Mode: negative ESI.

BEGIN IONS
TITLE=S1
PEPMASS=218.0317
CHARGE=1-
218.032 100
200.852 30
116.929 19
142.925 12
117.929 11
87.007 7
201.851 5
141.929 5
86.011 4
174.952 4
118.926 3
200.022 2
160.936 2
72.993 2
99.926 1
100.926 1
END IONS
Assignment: Likely inorganic or metal-containing ion. Confidence 0.80. Eluted at 12.3 min. Collision energy 40.

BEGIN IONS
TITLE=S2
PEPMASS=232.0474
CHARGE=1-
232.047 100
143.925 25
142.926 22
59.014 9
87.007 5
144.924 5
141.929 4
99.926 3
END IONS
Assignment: Likely inorganic or metal-containing ion. This scan alone may not settle the call. Confidence 0.78. Eluted at 12.3 min. Collision energy 40.

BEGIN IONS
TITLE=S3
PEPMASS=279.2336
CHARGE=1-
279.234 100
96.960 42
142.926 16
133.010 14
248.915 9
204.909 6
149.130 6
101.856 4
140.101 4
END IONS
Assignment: Ion formula C18H31O2-; adduct and structure open. Eluted at 12.3 min. Collision energy 40.

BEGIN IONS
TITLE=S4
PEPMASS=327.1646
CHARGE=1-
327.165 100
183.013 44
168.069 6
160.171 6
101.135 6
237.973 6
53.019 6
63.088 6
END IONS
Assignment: C17H27O4S-; most likely C17H28O4S as [M-H]-. No structure assigned. Likely class: Benzene and substituted derivatives. This scan alone may not settle the call. Confidence 0.92. Eluted at 12.3 min. Collision energy 40.
Peak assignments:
- 101.135 C7H17-
- 183.013 C8H7O3S-
- 327.165 C17H27O4S- (precursor)

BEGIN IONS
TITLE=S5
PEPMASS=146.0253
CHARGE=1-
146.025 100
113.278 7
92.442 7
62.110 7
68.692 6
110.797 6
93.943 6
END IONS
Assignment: Best ion formula, uncertain: C8H4NO2-. This scan alone may not settle the call. Eluted at 12.3 min. Collision energy 40.

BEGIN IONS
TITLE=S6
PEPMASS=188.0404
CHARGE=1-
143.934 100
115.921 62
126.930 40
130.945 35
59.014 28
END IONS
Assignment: Likely inorganic or metal-containing ion. Confidence 0.80. Eluted at 12.3 min. Collision energy 40.

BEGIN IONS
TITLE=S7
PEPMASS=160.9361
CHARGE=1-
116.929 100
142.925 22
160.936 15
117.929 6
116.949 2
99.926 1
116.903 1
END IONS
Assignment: Likely inorganic or metal-containing ion. Confidence 0.80. Eluted at 12.4 min. Collision energy 40.

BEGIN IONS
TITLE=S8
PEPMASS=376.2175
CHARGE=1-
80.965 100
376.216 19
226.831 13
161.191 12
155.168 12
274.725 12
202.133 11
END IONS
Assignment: Best ion formula, uncertain: C18H34NO5S-. This scan alone may not settle the call. Confidence 0.80. Eluted at 12.4 min. Collision energy 40.
Peak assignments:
- 80.965 HO3S-
- 376.216 C18H34NO5S- (precursor)

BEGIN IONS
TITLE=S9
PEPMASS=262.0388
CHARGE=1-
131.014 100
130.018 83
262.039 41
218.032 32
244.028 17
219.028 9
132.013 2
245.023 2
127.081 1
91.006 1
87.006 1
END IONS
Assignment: Likely metal adduct ion. Confidence 0.60. Eluted at 12.4 min. Collision energy 40.

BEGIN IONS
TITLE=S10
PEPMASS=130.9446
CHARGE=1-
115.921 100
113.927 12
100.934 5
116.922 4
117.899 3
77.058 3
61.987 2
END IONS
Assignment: Likely inorganic or metal-containing ion. Confidence 0.80. Eluted at 12.4 min. Collision energy 40.

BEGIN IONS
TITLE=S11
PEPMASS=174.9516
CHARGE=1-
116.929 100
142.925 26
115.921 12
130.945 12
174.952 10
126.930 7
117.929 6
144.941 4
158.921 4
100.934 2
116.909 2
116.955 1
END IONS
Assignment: Likely inorganic or metal-containing ion. Confidence 0.80. Eluted at 12.4 min. Collision energy 40.

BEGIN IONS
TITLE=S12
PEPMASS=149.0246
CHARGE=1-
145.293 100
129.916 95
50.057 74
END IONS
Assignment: Best ion formula, uncertain: C8H5O3-. This scan alone may not settle the call. Much of the strong signal is not assigned to this ion. Eluted at 12.4 min. Collision energy 40.

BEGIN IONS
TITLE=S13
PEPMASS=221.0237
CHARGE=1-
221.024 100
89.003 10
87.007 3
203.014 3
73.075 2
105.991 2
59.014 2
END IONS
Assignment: Neutral losses: H2O to 203.014. Eluted at 12.4 min. Collision energy 40.

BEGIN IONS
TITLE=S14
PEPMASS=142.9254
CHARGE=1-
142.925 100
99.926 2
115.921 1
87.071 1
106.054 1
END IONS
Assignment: Likely inorganic or metal-containing ion. Confidence 0.65. Eluted at 12.4 min. Collision energy 40.

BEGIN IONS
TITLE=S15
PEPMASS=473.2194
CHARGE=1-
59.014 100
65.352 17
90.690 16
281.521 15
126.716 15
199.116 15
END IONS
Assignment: Best ion formula, uncertain: C26H33O8-. This scan alone may not settle the call. Confidence 0.82. Eluted at 12.4 min. Collision energy 40.
Peak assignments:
- 59.014 C2H3O2-

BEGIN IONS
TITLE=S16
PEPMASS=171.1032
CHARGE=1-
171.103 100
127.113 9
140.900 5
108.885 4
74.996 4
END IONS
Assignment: Ion formula C9H15O3-; adduct and structure open. Eluted at 12.5 min. Collision energy 40.

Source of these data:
Species: Mus musculus
MS platform: Thermo Q Exactive HF hybrid Orbitrap
Preparation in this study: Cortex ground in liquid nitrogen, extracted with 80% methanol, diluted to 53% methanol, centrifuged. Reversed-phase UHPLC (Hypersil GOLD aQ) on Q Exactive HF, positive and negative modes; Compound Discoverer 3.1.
Sample metadata: material: anterior cingulate cortex; strain: FVB129 (wild-type control for FMR1); genotype: wild type; sample source: Anterior Cingulate Cortex; treatment: WT
Dataset: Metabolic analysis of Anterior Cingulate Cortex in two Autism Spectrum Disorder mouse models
